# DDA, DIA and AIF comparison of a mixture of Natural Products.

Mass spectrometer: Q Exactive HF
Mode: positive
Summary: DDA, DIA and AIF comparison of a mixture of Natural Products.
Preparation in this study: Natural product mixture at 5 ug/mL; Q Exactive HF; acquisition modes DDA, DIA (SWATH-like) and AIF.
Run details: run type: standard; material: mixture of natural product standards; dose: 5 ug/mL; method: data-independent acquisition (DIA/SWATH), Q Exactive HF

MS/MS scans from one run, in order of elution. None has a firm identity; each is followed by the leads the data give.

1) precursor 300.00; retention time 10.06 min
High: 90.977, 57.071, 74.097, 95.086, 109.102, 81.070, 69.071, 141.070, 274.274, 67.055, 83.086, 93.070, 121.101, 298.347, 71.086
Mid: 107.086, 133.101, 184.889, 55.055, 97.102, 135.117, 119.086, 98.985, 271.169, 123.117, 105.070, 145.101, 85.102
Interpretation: By mass alone: 97.102 C7H13+, 95.086 C7H11+, 93.070 C7H9+, 85.102 C6H13+, 83.086 C6H11+, 81.070 C6H9+, 74.097 C4H12N+, 71.086 C5H11+, 69.071 C5H9+, 67.055 C5H7+.

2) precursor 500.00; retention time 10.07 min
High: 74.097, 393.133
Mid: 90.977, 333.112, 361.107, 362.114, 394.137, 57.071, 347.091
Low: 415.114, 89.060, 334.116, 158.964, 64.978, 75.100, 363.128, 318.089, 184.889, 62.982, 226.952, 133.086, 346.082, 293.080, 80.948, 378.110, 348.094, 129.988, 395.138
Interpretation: By mass alone: 89.060 C4H9O2+, 74.097 C4H12N+.

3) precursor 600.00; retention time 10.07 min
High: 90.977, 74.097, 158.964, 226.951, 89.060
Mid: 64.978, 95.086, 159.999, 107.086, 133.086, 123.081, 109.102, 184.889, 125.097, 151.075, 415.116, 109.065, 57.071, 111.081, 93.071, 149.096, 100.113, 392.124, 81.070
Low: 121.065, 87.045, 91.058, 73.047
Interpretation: By mass alone: 149.096 C10H13O+, 133.086 C6H13O3+, 125.097 C8H13O+, 123.081 C8H11O+, 121.065 C8H9O+, 111.081 C7H11O+, 109.102 C8H13+, 109.065 C7H9O+, 107.086 C8H11+, 100.113 C6H14N+, 95.086 C7H11+, 93.071 C7H9+, 89.060 C4H9O2+, 87.045 C4H7O2+, 81.070 C6H9+, 74.097 C4H12N+.
